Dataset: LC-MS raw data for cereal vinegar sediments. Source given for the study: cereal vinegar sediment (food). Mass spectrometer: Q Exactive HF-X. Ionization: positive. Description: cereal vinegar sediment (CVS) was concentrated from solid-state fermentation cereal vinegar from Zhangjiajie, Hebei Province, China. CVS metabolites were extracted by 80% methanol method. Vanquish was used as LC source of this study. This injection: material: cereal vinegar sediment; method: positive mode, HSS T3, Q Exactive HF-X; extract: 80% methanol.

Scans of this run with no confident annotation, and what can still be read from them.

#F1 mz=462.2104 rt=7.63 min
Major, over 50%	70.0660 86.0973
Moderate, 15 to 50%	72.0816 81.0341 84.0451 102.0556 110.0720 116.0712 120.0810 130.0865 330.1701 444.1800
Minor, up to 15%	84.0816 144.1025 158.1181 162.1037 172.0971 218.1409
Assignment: Mass differences fit C5H8O4 to 330.1701. Fragments with one fitting formula: 116.0712 C5H10NO2+, 102.0556 C4H8NO2+, 86.0973 C5H12N+, 72.0816 C4H10N+, 70.0660 C4H8N+. Possible markers: 86.0973 (leucine or isoleucine immonium), 70.0660 (proline immonium). No confident formula. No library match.

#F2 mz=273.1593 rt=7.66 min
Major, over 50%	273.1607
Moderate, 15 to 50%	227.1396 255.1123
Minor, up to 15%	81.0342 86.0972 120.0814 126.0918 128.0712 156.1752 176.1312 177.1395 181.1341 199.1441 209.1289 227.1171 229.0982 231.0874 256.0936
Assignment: Ion formula C16H21N2O2+; adduct and structure open. This ion alone may not settle the call.

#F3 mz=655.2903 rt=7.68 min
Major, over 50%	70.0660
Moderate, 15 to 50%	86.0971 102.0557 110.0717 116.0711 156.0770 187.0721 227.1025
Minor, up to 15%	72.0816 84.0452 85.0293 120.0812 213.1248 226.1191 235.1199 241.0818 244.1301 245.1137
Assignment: Fragments with one fitting formula: 116.0711 C5H10NO2+, 110.0717 C5H8N3+, 102.0557 C4H8NO2+, 86.0971 C5H12N+, 70.0660 C4H8N+. Possible markers: 110.0717 (histidine immonium), 86.0971 (leucine or isoleucine immonium), 70.0660 (proline immonium). No confident formula. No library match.
